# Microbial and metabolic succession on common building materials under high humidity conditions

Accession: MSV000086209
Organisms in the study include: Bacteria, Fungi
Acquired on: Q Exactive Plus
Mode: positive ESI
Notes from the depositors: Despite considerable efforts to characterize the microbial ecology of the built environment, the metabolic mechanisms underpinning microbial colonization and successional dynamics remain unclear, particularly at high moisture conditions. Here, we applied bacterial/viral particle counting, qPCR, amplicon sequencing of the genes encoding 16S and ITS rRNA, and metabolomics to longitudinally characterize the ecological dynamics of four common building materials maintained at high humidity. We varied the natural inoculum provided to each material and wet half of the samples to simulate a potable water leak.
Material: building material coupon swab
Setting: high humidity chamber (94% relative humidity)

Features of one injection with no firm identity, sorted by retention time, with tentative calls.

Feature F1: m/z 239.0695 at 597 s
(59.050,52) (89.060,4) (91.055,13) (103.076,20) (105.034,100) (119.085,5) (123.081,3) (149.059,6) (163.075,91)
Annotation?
Composition C15H11O3+; not identified further.

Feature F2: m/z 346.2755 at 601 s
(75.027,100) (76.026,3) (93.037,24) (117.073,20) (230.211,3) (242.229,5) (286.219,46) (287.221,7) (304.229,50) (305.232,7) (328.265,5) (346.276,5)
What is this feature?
Neutral losses: C3H6 to 304.229. Formula candidates: C19H40NO2S+ (81% of fragment height).

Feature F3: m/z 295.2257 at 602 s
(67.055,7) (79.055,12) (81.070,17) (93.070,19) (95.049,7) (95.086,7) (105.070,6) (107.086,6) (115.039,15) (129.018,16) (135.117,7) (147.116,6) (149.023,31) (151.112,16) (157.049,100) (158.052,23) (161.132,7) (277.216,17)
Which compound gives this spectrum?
Neutral losses: H2O to 277.216. Ion C18H31O3+, likely [M+H]+ of C18H30O3; structure open. Some main peaks are unassigned, so the spectrum may be mixed.
